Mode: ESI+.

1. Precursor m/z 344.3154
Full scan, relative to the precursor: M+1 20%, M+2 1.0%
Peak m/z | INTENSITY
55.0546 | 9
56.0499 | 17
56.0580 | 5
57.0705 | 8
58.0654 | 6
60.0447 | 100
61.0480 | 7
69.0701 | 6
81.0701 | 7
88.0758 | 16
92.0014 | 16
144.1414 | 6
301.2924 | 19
Fragments: 88.0758 C4H10NO+, 60.0447 C2H6NO+, 56.0499 C3H6N+. Ion C20H42NO3+, likely [M+H]+ of C20H41NO3; structure open. (p = 0.95). Elutes at 266 s. Collision energy 53.

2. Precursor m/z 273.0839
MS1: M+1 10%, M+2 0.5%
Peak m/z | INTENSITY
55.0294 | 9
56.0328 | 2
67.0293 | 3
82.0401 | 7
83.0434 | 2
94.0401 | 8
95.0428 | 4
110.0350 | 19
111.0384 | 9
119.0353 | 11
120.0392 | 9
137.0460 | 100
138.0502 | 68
Assigned ions: 137.0460 C5H5N4O+, 119.0353 C5H3N4+, 110.0350 C4H4N3O+. Best ion formula, uncertain: C10H9N8O2+. (p = 0.55). Elutes at 269 s. Collision energy 53.

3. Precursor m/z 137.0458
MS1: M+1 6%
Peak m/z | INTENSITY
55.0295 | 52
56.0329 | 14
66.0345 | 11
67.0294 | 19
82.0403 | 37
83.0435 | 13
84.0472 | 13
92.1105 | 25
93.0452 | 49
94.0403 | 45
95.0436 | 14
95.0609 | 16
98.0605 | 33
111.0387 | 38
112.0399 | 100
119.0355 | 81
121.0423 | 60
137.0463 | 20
Peaks explained: 119.0355 C5H3N4+, 94.0403 C4H4N3+, 82.0403 C3H4N3+, 55.0295 C2H3N2+. Ion C5H5N4O+, likely [M+H]+ of C5H4N4O; structure open. Some main peaks are unassigned, so the spectrum may be mixed. Elutes at 272 s. Collision energy 53.

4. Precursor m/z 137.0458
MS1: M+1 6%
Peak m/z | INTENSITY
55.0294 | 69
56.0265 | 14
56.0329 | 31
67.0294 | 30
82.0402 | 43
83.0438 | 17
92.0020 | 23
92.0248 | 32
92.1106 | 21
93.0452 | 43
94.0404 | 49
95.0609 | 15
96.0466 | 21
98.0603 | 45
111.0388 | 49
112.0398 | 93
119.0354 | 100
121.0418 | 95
Fragments: 119.0354 C5H3N4+, 94.0404 C4H4N3+, 55.0294 C2H3N2+. Ion C5H5N4O+, likely [M+H]+ of C5H4N4O; structure open. Some main peaks are unassigned, so the spectrum may be mixed. Elutes at 272 s. Collision energy 53.

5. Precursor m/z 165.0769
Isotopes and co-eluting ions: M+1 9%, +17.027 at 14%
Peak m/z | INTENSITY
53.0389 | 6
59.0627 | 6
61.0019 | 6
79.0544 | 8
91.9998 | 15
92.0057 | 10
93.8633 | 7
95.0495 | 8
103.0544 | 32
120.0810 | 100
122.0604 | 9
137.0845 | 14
The ion is C7H9N4O+. A better scan would help confirm this. Some main peaks are unassigned, so the spectrum may be mixed. Elutes at 272 s. Collision energy 53.

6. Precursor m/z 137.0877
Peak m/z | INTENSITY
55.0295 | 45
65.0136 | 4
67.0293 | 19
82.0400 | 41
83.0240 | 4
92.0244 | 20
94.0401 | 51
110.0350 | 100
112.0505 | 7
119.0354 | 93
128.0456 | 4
Not annotated. The spectrum may be mixed. Elutes at 275 s. Collision energy 53.

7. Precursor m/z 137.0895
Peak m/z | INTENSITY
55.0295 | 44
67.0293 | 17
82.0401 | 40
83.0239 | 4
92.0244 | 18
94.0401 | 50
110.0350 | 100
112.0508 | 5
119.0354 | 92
Unknown. The spectrum may be mixed. Elutes at 278 s. Collision energy 53.

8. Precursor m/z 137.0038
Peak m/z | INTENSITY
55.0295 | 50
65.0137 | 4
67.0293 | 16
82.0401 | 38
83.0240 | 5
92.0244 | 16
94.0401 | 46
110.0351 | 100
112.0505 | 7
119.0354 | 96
By mass alone: 92.0244 C4H2N3+, 55.0295 C2H3N2+. The spectrum may be mixed. Elutes at 279 s. Collision energy 53.

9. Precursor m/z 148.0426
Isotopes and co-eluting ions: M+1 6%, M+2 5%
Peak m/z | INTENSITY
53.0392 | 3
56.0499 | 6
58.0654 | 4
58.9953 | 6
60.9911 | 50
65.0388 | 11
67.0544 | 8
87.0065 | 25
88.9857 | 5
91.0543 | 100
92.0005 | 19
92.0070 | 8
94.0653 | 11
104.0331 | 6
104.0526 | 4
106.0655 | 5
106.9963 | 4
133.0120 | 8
The ion is C5H10NO2S+. A better scan would help confirm this. Some main peaks are unassigned, so the spectrum may be mixed. Elutes at 285 s. Collision energy 53.

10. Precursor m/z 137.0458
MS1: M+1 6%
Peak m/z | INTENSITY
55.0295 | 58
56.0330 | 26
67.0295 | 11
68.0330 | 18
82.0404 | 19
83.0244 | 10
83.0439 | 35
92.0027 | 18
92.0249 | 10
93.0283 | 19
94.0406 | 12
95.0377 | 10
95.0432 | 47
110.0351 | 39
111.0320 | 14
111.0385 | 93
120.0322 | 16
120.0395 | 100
Main product ions: 110.0351 C4H4N3O+, 55.0295 C2H3N2+. Ion C5H5N4O+, likely [M+H]+ of C5H4N4O; structure open. Some main peaks are unassigned, so the spectrum may be mixed. Elutes at 288 s. Collision energy 53.

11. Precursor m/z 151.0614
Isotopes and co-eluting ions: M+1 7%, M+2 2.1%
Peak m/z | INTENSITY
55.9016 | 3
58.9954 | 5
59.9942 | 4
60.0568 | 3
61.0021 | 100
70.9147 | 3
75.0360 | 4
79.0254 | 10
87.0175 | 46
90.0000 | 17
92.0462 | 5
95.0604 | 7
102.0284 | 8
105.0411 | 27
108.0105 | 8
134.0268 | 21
The ion is C6H7N4O+. A better scan would help confirm this. Some main peaks are unassigned, so the spectrum may be mixed. Elutes at 288 s. Collision energy 53.

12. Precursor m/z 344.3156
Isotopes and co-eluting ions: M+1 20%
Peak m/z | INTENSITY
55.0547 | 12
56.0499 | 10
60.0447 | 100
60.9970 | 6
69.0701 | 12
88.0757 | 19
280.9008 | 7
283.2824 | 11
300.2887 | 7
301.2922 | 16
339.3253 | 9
Peaks explained: 88.0757 C4H10NO+, 60.0447 C2H6NO+, 55.0547 C4H7+. Ion C20H42NO3+, likely [M+H]+ of C20H41NO3; structure open. (p = 0.93). Elutes at 288 s. Collision energy 53.

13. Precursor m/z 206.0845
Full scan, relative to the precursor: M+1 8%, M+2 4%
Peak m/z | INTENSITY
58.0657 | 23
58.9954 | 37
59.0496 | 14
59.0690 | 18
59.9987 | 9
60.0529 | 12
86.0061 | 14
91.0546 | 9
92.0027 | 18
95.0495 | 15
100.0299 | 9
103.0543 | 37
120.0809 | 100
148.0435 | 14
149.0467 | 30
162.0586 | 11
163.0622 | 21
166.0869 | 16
Fragment formulas: 120.0809 C8H10N+, 103.0543 C8H7+. [M+H]+ of C8H15NO3S; best candidate, uncertain: CC(=O)CC(C)NC(CS)C(=O)O. (p = 0.54). Elutes at 292 s. Collision energy 53.
Chance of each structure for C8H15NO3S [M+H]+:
  CC(=O)CC(C)NC(CS)C(=O)O, p=0.54
  none of these, p=0.46

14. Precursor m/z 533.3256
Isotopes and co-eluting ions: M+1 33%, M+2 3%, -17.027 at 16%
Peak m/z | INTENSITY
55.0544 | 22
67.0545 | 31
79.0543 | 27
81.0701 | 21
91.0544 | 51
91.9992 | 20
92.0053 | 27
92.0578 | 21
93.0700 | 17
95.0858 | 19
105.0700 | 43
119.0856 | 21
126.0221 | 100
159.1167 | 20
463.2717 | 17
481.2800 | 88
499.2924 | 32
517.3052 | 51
[M+NH4]+ of C26H45NO7S; a weak lead is Taurocholic acid, CC(CCC(=O)NCCS(=O)(=O)O)C1CCC2C3C(O)CC4CC(O)CCC4(C)C3CC(O)C12C or something close to it. (p = 0.68). Elutes at 292 s. Collision energy 53.
Chance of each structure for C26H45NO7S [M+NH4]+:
  taurohyocholic acid, CC(CCC(=O)NCCS(=O)(=O)O)C1CCC2C3C(O)C(O)C4CC(O)CCC4(C)C3CCC12C, p=0.08
  Taurocholic acid, CC(CCC(=O)NCCS(=O)(=O)O)C1CCC2C3C(O)CC4CC(O)CCC4(C)C3CC(O)C12C, p=0.05
  none of these, p=0.87

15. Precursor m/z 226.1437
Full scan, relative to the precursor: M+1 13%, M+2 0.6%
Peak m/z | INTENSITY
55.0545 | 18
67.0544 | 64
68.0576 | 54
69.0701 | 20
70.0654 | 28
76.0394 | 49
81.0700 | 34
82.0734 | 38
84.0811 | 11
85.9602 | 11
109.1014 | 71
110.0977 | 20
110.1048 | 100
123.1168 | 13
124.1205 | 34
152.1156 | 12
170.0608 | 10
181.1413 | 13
Peaks explained: 109.1014 C8H13+, 76.0394 C2H6NO2+, 67.0544 C5H7+. Best ion formula, uncertain: C12H20NO3+. (p = 0.66). Elutes at 295 s. Collision energy 53.

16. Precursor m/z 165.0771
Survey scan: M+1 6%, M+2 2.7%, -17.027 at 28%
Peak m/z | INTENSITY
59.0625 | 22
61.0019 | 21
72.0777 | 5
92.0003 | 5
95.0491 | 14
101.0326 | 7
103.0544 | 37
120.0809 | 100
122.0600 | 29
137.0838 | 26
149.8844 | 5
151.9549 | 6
The ion is C7H9N4O+. A better scan would help confirm this. Some main peaks are unassigned, so the spectrum may be mixed. Elutes at 295 s. Collision energy 53.

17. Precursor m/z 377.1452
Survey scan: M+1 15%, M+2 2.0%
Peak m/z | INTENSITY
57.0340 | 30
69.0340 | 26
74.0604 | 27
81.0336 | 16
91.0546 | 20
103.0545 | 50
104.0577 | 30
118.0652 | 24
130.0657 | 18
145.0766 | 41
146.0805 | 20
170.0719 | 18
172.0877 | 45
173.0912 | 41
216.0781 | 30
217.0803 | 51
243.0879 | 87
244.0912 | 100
Main product ions: 243.0879 C12H11N4O2+, 172.0877 C10H10N3+, 145.0766 C9H9N2+, 103.0545 C8H7+. The ion is C17H21N4O6+. (p = 1.00). Elutes at 298 s. Collision energy 53.

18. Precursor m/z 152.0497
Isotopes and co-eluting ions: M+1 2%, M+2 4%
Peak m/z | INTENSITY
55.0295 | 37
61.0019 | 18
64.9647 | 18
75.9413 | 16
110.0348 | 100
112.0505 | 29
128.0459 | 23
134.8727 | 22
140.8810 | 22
No annotation. Elutes at 298 s. Collision energy 53.

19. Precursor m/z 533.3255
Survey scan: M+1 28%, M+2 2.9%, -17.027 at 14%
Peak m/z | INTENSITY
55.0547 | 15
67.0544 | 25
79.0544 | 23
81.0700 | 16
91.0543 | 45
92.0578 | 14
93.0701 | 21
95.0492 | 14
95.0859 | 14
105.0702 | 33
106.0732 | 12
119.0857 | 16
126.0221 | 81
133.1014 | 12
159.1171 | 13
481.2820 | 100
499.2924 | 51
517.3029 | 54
Fragments: 126.0221 C2H8NO3S+, 105.0702 C8H9+, 91.0543 C7H7+. Best ion formula, uncertain: C26H49N2O7S+. (p = 0.71). Elutes at 314 s. Collision energy 53.

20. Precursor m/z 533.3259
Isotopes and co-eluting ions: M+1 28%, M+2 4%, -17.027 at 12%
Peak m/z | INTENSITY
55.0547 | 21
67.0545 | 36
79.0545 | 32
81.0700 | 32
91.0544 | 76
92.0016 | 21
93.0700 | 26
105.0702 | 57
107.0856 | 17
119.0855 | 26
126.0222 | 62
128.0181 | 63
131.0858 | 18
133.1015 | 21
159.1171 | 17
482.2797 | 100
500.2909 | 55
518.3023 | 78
Assigned ions: 126.0222 C2H8NO3S+, 91.0544 C7H7+. Best ion formula, uncertain: C26H49N2O7S+. (p = 0.53). Elutes at 334 s. Collision energy 53.

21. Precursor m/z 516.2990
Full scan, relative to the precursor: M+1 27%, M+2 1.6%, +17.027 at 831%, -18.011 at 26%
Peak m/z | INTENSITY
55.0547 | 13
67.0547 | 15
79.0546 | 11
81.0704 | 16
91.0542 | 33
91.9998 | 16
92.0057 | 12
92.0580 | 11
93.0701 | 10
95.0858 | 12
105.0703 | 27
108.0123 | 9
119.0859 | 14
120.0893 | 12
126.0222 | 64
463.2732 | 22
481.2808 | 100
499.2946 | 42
Fragment formulas: 463.2732 C23H43O7S+, 126.0222 C2H8NO3S+, 105.0703 C8H9+, 91.0542 C7H7+. The ion is C26H46NO7S+. (p = 0.92). Elutes at 334 s. Collision energy 53.

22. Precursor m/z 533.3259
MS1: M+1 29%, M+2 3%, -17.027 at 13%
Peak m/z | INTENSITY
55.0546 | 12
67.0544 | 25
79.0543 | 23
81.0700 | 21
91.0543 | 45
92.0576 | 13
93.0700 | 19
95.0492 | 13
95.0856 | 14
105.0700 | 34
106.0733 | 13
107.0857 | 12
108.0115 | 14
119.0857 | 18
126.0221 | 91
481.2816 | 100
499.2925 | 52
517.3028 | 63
Peaks explained: 126.0221 C2H8NO3S+, 105.0700 C8H9+, 91.0543 C7H7+. Best ion formula, uncertain: C26H49N2O7S+. (p = 0.71). Elutes at 337 s. Collision energy 53.

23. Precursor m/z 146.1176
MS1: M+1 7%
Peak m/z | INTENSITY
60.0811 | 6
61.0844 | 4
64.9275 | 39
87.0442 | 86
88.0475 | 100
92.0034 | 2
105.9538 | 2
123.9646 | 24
Fragment formulas: 87.0442 C4H7O2+, 60.0811 C3H10N+. The ion is C7H16NO2+. Some main peaks are unassigned, so the spectrum may be mixed. Elutes at 337 s. Collision energy 53.

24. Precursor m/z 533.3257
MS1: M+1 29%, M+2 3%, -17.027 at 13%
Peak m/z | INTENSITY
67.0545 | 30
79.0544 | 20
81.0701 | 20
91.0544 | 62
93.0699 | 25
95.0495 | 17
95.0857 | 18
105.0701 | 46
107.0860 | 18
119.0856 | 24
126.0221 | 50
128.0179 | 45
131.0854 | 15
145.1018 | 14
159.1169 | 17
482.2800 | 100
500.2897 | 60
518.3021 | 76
Fragments: 126.0221 C2H8NO3S+, 119.0856 C9H11+, 105.0701 C8H9+, 93.0699 C7H9+, 91.0544 C7H7+, 67.0545 C5H7+. Best ion formula, uncertain: C26H49N2O7S+. (p = 0.53). Elutes at 338 s. Collision energy 53.

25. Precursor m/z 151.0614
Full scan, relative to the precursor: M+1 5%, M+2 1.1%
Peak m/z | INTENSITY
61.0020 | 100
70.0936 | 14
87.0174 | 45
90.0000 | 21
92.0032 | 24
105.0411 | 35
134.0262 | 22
The ion is C6H7N4O+. A better scan would help confirm this. Some main peaks are unassigned, so the spectrum may be mixed. Elutes at 338 s. Collision energy 53.

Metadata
Sample origin: Mus musculus
Mass spectrometer: Thermo Q Exactive Orbitrap
Sample metadata: treatment: vehicle (saline); material: duodenum intestinal content; time: 4 h after injection; chromatography: HILIC; Merck SeQuant ZIC-HILIC (150 x 2.1 mm, 5 µm); treatment group: Vehicle; sample source: Intestinal content
Dataset: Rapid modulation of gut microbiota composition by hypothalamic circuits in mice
